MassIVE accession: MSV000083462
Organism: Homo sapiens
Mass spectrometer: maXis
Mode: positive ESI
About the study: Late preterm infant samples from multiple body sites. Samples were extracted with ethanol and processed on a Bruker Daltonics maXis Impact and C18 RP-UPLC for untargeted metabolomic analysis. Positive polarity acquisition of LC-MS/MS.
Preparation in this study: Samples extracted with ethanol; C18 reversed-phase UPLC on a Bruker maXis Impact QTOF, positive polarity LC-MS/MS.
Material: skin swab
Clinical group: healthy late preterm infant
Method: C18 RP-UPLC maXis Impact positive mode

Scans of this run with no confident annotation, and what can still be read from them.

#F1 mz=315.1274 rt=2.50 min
very strong (>60%): 149.0610 [C9H9O2+ from *CCOC(=O)c1ccccc1] | strong (25-60%): 105.0350 [C7H5O+ benzoyl] | medium (5-25%): 150.0650 / 167.0715 [C9H11O3+ from *OCCOC(=O)c1ccccc1] / 178.0656 / 182.0595 / 194.0599 / 197.0836 | weak (<5%): 195.0675 / 209.0828 [C11H13O4+ from *OCCOCCOC(=O)c1ccccc1]
Assignment: [M+H]+ of C18H18O5, probably Diethylene glycol dibenzoate, O=C(OCCOCCOC(=O)c1ccccc1)c1ccccc1. Likely class: Benzene and substituted derivatives. Confidence 0.86.
Candidates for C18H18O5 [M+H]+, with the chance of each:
- Diethylene glycol dibenzoate, O=C(OCCOCCOC(=O)c1ccccc1)c1ccccc1 (0.86)
- something else (0.14)

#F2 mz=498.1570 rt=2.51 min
very strong (>60%): 185.0831 | medium (5-25%): 133.0506 [C5H9O4+] / 153.0574 [C5H13O3S+] / 154.0638 / 167.0719 [C9H11O3+] / 170.0590 / 186.0867 / 209.0815 [C11H13O4+] / 227.0938 / 259.0702 / 317.0874 / 403.0987 | weak (<5%): 115.0399 [C5H7O3+] / 127.0384 / 178.0631 / 194.0580 / 197.0831 / 237.0316 / 281.1080 / 313.0642 / 471.1226
Assignment: Tentative composition C19H29N3NaO9S+. Another ion of the same compound would help confirm this. Confidence 0.74.

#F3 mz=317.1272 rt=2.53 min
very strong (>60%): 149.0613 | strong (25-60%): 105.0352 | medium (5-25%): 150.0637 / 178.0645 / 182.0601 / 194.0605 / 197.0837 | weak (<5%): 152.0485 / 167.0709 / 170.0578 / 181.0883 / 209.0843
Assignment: [M+H]+ of C18H18O5, probably Diethylene glycol dibenzoate, O=C(OCCOCCOC(=O)c1ccccc1)c1ccccc1. What was isolated is the M+2 isotope of that ion. Confidence 0.84.

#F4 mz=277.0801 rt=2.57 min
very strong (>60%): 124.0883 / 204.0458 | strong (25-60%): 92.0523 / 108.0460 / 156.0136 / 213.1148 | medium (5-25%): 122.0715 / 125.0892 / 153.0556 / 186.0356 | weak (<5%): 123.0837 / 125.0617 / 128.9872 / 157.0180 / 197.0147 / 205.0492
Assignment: Ranked ion formulas (unconfirmed): C11H12F3N2O3+, score 0.09.

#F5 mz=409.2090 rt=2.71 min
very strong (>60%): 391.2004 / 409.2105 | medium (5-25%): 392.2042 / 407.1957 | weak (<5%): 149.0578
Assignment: Ranked ion formulas (unconfirmed): C19H29N4O6+, score 0.25. Mass differences fit H2O to 391.2004.

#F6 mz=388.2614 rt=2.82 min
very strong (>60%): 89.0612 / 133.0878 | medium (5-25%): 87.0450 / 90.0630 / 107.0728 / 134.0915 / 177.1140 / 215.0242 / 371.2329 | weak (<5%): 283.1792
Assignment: Mass differences fit NH3 to 371.2329. Fragments with one fitting formula: 89.0612 C4H9O2+, 87.0450 C4H7O2+. Commonly read as 89.0612 (polyethylene glycol unit), though other structures fit.

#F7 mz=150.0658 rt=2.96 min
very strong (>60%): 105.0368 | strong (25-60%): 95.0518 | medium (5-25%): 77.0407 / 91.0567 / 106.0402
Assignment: C7H8N3O+; most likely C7H7N3O as [M+H]+. No structure assigned. Some main peaks are unassigned, so the spectrum may be mixed.

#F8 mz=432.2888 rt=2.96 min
very strong (>60%): 133.0875 | strong (25-60%): 89.0610 / 177.1152 | medium (5-25%): 105.0371 / 149.0638 / 221.1414 / 231.0623 / 233.0819 [C13H13O4+] / 249.0674 / 250.0742 / 283.1808 [C18H23N2O+] / 371.2379 [C22H31N2O3+ (C2H7NO lost)] / 415.2615 [C24H35N2O4+ (NH3 lost)]
Assignment: Tentative composition C24H38N3O4+. A better scan would help confirm this. Confidence 0.66.

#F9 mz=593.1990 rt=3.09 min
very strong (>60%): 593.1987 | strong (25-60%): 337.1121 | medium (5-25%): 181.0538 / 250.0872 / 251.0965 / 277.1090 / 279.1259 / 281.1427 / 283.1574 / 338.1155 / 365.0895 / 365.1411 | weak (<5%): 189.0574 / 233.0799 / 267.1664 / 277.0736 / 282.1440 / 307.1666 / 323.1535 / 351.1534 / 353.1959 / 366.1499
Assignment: Ranked ion formulas (unconfirmed): C27H33N2O13+, score 0.10.

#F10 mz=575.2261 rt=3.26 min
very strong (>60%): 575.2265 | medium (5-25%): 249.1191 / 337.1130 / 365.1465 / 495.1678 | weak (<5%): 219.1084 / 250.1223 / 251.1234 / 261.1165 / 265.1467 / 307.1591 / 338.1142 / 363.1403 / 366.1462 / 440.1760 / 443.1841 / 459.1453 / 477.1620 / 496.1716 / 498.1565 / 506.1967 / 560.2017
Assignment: Tentative composition C31H36NaO9+. A better scan would help confirm this.

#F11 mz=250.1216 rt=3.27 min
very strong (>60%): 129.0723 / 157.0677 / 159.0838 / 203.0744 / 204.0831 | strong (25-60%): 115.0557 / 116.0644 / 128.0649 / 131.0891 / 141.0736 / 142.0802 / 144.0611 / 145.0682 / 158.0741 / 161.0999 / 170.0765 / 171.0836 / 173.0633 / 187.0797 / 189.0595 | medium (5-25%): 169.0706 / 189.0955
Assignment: Ranked ion formulas (unconfirmed): C9H20N3O3S+, score 0.15.

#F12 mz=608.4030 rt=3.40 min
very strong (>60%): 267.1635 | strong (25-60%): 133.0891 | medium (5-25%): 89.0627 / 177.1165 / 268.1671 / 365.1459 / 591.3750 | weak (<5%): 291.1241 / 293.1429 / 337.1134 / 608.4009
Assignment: Unassigned.

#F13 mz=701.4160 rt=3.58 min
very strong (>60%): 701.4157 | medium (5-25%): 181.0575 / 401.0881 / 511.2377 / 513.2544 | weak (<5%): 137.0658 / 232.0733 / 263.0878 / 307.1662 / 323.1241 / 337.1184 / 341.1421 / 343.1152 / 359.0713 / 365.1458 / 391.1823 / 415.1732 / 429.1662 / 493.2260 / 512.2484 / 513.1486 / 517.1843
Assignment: Ranked ion formulas (unconfirmed): C41H54FN4O5+, score 0.27.

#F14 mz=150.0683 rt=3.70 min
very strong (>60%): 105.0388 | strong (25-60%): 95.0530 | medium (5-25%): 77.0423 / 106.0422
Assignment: Ranked ion formulas (unconfirmed): C4H12N3OS+, score 0.10.

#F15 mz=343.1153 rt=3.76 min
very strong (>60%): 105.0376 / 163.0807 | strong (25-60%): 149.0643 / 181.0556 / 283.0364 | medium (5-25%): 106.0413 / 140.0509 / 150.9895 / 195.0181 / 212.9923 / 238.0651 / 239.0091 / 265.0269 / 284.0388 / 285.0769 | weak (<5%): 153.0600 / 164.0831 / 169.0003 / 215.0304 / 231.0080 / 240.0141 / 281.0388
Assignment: Ranked ion formulas (unconfirmed): C15H23N2O3S2+, score 0.13.

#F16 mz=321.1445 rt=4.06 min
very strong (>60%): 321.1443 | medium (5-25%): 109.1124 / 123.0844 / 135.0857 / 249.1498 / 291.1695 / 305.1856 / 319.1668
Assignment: The ion is C19H22NaO3+. Another ion of the same compound would help confirm this.

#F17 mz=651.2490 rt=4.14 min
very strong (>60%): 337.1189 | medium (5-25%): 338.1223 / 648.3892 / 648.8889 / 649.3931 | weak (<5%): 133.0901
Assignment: Tentative composition C32H46Cl2NaO8+. Another ion of the same compound would help confirm this. Confidence 0.59.

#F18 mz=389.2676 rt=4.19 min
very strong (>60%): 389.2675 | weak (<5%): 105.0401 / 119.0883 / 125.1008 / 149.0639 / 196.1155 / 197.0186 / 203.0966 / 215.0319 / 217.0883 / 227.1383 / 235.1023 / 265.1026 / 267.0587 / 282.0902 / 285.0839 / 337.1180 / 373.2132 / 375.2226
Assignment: The ion is C24H37O4+. A better scan would help confirm this.

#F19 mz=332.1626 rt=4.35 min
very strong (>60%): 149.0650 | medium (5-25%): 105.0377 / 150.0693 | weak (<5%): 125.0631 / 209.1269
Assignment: The ion is C16H27ClNO4+. A better scan would help confirm this. Some main peaks are unassigned, so the spectrum may be mixed.

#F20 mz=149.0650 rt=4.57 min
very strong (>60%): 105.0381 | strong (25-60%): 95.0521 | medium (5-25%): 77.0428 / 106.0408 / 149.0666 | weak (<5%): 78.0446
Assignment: Ranked ion formulas (unconfirmed): C6H13O2S+, score 0.11.

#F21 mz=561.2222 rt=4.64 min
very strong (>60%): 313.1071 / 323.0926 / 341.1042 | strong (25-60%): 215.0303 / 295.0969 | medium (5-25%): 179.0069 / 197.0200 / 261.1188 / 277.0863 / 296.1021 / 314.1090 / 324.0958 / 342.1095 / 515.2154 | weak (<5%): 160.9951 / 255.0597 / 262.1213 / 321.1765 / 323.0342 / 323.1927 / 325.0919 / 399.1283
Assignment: Ranked ion formulas (unconfirmed): C31H33N2O8+, score 0.20.

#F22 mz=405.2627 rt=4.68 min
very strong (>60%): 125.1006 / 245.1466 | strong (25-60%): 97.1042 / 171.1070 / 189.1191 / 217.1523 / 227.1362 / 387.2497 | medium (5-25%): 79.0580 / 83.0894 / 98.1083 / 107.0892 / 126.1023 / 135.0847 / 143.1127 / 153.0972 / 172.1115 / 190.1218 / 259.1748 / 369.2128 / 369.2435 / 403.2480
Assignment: The ion is C24H37O5+. A better scan would help confirm this. Some main peaks are unassigned, so the spectrum may be mixed.
